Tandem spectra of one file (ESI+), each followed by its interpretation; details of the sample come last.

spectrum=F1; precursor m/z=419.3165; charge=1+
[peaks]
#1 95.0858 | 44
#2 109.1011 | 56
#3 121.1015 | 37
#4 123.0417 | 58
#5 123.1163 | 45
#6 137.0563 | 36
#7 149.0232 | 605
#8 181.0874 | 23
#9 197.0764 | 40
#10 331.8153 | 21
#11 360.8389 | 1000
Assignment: C26H43O4+; most likely C26H42O4 as [M+H]+. No structure assigned. Some main peaks are unassigned, so the spectrum may be mixed. RT = 4946 s

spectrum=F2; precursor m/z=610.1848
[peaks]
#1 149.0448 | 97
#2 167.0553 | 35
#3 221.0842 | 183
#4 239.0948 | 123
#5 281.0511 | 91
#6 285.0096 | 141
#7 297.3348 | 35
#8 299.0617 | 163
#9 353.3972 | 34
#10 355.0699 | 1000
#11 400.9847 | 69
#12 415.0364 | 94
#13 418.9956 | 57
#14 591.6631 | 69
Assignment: Reads as siloxane background ion. RT = 4951 s

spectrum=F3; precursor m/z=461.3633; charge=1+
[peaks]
#1 97.1014 | 45 C7H13+
#2 109.1007 | 50 C8H13+
#3 123.0421 | 90
#4 123.1169 | 69 C9H15+
#5 149.0232 | 1000 C8H5O3+
#6 181.0837 | 66
#7 183.0627 | 37
#8 193.1159 | 34
#9 197.0794 | 51
#10 229.0777 | 35
#11 255.1204 | 166
#12 269.1349 | 61
#13 311.0912 | 34
#14 329.1609 | 56
Assignment: C29H49O4+; most likely C29H48O4 as [M+H]+. No structure assigned. A better scan would help confirm this. RT = 4953 s.
Structure candidates for C29H48O4 [M+H]+, most likely first: 1-O-decyl 2-O-undecyl benzene-1,2-dicarboxylate, CCCCCCCCCCCOC(=O)c1ccccc1C(=O)OCCCCCCCCCC (0.18); 2-henicosoxycarbonylbenzoic acid, CCCCCCCCCCCCCCCCCCCCCOC(=O)c1ccccc1C(=O)O (0.07); 1-O-decyl 2-O-(9-methyldecyl) benzene-1,2-dicarboxylate, CCCCCCCCCCOC(=O)c1ccccc1C(=O)OCCCCCCCCC(C)C (0.03); none of these (0.72)

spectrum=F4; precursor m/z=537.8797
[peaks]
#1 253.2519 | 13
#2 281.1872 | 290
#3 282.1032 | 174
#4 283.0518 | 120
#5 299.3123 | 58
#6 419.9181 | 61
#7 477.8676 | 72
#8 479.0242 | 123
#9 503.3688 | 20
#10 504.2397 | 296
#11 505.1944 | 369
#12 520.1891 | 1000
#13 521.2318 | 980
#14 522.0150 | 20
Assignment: Reads as inorganic or metal-containing ion. A better scan would help confirm this. RT = 4956 s

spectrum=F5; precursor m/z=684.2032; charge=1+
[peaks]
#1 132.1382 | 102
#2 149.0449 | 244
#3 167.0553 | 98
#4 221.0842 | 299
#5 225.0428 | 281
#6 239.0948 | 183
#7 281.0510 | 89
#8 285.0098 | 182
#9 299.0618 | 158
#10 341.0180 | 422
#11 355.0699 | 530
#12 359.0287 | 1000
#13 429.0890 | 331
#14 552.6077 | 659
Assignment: Reads as siloxane background ion. RT = 4972 s

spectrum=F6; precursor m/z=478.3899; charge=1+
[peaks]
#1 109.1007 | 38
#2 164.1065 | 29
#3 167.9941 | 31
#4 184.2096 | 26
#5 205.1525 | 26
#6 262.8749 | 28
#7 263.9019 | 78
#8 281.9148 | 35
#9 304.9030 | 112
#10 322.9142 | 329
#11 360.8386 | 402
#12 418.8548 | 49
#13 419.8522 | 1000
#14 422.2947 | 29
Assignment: Ion formula probably C29H52NO4+. A better scan would help confirm this. Some main peaks are unassigned, so the spectrum may be mixed. RT = 4986 s

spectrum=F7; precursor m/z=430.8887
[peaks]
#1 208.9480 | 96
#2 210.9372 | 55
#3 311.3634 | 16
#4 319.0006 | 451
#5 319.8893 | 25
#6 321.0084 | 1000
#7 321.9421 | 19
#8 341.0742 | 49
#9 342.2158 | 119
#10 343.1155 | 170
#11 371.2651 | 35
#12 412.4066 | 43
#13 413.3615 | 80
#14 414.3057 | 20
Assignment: Reads as inorganic or metal-containing ion. A better scan would help confirm this. RT = 4992 s

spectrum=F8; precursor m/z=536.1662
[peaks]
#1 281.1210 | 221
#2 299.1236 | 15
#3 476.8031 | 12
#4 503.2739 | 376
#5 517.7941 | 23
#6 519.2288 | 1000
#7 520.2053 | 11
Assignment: Reads as siloxane background ion. A better scan would help confirm this. RT = 4998 s

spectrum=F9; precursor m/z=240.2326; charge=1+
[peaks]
#1 100.1122 | 107 C6H14N+ loss of C9H16O
#2 123.1169 | 7 C9H15+ loss of C6H15NO
#3 141.1273 | 13 C9H17O+ loss of C6H13N
#4 164.1435 | 12
#5 181.1698 | 105
#6 240.2321 | 1000 C15H30NO+ precursor
Assignment: Ion formula probably C15H30NO+. RT = 5000 s

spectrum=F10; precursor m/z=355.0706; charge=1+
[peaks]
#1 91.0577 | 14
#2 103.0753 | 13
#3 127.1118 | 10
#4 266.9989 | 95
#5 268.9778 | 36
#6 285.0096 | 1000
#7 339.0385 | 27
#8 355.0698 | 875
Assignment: Reads as siloxane background ion. RT = 5002 s

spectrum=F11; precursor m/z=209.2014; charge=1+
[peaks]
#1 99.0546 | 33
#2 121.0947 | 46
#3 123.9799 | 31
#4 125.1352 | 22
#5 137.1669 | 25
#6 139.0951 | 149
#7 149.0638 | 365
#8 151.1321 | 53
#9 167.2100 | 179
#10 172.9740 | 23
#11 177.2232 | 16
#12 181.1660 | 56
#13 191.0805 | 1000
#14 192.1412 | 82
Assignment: The ion is C13H25N2+. A better scan would help confirm this. Some main peaks are unassigned, so the spectrum may be mixed. RT = 5013 s

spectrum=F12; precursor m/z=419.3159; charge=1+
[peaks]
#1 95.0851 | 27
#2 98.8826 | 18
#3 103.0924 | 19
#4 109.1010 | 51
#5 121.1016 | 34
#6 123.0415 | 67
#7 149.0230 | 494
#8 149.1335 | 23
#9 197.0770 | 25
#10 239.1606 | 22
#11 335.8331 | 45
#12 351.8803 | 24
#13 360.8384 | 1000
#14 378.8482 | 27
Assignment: C26H43O4+; most likely C26H42O4 as [M+H]+. No structure assigned. Some main peaks are unassigned, so the spectrum may be mixed. RT = 5014 s

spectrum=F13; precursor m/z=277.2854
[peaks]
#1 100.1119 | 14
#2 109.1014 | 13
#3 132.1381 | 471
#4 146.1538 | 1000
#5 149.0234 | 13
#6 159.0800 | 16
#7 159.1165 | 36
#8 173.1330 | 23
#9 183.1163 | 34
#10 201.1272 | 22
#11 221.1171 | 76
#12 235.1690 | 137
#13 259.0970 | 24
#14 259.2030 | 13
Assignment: By mass alone: 146.1538 C8H20NO+, 132.1381 C7H18NO+. No confident formula. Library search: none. RT = 5015 s

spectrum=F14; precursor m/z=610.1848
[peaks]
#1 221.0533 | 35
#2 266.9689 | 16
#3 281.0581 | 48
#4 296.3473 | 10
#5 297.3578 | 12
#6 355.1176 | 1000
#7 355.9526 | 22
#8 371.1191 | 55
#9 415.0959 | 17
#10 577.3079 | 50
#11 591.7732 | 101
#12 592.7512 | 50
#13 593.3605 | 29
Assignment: Reads as siloxane background ion. A better scan would help confirm this. RT = 5019 s

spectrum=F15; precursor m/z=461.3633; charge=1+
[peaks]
#1 99.1179 | 45 C7H15+
#2 109.1013 | 65 C8H13+
#3 123.0415 | 80
#4 123.1165 | 53 C9H15+
#5 149.0232 | 1000 C8H5O3+
#6 162.8374 | 41
#7 165.1277 | 51 C11H17O+
#8 181.0841 | 54
#9 195.0992 | 107
#10 197.0786 | 57
#11 255.1197 | 196
#12 257.1710 | 40
#13 269.1390 | 75
#14 387.1704 | 70
Assignment: C29H49O4+; most likely C29H48O4 as [M+H]+. No structure assigned. Likely class: Benzene and substituted derivatives. A better scan would help confirm this. RT = 5020 s.
Structure candidates for C29H48O4 [M+H]+, most likely first: 1-O-decyl 2-O-undecyl benzene-1,2-dicarboxylate, CCCCCCCCCCCOC(=O)c1ccccc1C(=O)OCCCCCCCCCC (0.21); 2-henicosoxycarbonylbenzoic acid, CCCCCCCCCCCCCCCCCCCCCOC(=O)c1ccccc1C(=O)O (0.10); none of these (0.69)

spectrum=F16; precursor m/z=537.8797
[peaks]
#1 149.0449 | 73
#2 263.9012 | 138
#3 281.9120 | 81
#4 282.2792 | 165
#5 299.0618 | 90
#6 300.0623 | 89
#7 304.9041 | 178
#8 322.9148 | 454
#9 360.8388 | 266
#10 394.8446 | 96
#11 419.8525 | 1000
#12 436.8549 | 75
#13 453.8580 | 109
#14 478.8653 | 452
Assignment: Reads as inorganic or metal-containing ion. RT = 5023 s

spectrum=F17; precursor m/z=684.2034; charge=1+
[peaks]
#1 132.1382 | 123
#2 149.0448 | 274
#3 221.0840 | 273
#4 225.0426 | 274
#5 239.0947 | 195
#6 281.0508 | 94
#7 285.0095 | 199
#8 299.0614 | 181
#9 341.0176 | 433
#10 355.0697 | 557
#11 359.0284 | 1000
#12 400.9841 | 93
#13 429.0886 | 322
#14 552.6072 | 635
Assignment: Reads as siloxane background ion. RT = 5039 s

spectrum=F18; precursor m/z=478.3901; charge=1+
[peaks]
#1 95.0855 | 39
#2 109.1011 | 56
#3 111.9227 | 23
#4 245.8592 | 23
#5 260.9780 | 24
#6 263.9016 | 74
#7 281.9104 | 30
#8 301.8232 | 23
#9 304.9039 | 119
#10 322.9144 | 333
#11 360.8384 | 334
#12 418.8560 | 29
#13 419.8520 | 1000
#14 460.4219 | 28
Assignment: Ion formula probably C29H52NO4+. A better scan would help confirm this. Some main peaks are unassigned, so the spectrum may be mixed. RT = 5053 s

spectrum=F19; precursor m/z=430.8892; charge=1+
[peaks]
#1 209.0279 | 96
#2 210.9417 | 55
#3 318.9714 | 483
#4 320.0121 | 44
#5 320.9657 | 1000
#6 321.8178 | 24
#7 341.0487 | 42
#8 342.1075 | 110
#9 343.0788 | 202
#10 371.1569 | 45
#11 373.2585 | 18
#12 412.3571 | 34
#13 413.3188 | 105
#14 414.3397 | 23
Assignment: Reads as inorganic or metal-containing ion. RT = 5060 s

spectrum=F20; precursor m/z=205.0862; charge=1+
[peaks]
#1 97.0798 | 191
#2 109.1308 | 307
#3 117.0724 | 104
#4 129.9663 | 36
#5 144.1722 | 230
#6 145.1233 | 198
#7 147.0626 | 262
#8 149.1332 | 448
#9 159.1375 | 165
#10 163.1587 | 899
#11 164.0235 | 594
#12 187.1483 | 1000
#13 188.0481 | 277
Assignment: The ion is C12H13O3+. A better scan would help confirm this. Some main peaks are unassigned, so the spectrum may be mixed. RT = 5066 s

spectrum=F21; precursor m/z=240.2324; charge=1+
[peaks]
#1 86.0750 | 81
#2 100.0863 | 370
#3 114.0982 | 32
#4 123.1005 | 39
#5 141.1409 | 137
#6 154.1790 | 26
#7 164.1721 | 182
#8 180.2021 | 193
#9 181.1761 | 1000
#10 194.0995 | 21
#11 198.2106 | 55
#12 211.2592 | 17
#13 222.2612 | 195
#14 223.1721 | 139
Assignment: Ion formula probably C15H30NO+. A better scan would help confirm this. Some main peaks are unassigned, so the spectrum may be mixed. RT = 5069 s

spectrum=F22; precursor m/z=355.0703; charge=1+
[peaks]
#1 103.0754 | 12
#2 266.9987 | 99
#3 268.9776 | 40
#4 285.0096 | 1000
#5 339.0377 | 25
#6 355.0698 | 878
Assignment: Reads as siloxane background ion. RT = 5069 s

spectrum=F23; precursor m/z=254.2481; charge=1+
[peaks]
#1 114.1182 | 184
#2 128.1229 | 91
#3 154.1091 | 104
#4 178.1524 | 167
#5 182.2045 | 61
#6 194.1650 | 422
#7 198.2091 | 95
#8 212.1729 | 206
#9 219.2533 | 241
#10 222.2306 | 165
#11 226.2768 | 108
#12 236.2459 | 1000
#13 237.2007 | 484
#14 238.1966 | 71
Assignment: Ion formula probably C16H32NO+. A better scan would help confirm this. Some main peaks are unassigned, so the spectrum may be mixed. RT = 5075 s

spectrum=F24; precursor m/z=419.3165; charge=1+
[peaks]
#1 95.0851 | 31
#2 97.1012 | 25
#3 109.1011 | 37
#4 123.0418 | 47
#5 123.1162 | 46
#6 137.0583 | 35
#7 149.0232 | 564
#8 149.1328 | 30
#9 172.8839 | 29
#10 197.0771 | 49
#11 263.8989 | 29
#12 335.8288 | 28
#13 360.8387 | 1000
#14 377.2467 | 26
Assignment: Ion formula probably C26H43O4+. A better scan would help confirm this. Some main peaks are unassigned, so the spectrum may be mixed. RT = 5082 s

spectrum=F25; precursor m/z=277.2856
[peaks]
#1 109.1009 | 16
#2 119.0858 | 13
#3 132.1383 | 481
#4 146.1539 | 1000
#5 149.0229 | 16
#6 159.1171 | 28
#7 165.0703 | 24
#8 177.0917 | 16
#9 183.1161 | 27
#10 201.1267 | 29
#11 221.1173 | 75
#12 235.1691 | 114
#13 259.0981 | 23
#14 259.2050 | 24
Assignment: By mass alone: 146.1539 C8H20NO+, 132.1383 C7H18NO+. No confident formula. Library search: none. RT = 5083 s

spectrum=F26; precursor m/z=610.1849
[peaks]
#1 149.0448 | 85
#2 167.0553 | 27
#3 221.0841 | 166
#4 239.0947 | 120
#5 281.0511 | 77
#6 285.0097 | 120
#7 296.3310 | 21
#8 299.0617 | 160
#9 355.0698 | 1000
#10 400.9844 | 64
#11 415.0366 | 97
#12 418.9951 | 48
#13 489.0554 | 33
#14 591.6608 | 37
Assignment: Reads as siloxane background ion. RT = 5085 s

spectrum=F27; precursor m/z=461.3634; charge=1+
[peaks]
#1 95.0857 | 70 C7H11+
#2 109.1009 | 45 C8H13+
#3 123.0420 | 82
#4 123.0812 | 80 C8H11O+
#5 123.1168 | 65 C9H15+
#6 149.0232 | 1000 C8H5O3+
#7 167.0328 | 46 C8H7O4+
#8 181.0838 | 74
#9 183.0615 | 66
#10 255.1184 | 141
#11 269.1391 | 61
#12 305.3063 | 45
#13 329.1584 | 73
#14 461.3630 | 198 C29H49O4+ precursor
Assignment: C29H49O4+; most likely C29H48O4 as [M+H]+. No structure assigned. A better scan would help confirm this. RT = 5088 s.
Structure candidates for C29H48O4 [M+H]+, most likely first: 1-O-decyl 2-O-undecyl benzene-1,2-dicarboxylate, CCCCCCCCCCCOC(=O)c1ccccc1C(=O)OCCCCCCCCCC (0.19); 2-henicosoxycarbonylbenzoic acid, CCCCCCCCCCCCCCCCCCCCCOC(=O)c1ccccc1C(=O)O (0.09); none of these (0.72)

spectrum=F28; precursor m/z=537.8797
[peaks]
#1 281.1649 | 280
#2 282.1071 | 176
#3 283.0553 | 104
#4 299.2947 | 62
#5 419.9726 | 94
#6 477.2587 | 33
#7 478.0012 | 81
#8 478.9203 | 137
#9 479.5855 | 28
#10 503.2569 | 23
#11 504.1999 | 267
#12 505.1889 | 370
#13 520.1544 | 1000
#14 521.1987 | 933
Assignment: Reads as inorganic or metal-containing ion. A better scan would help confirm this. RT = 5092 s

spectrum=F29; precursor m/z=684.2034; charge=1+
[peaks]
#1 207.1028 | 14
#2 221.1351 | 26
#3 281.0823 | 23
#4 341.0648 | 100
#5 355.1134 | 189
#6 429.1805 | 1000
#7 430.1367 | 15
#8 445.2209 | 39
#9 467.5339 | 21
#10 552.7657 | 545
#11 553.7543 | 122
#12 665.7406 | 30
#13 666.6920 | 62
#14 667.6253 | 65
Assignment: Reads as siloxane background ion. A better scan would help confirm this. RT = 5108 s

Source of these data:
Sample origin: Homo sapiens
MS platform: LTQ Orbitrap Velos
Time: 12 h
Material: primary lung fibroblasts
Treatment: mock infection (control)
Method: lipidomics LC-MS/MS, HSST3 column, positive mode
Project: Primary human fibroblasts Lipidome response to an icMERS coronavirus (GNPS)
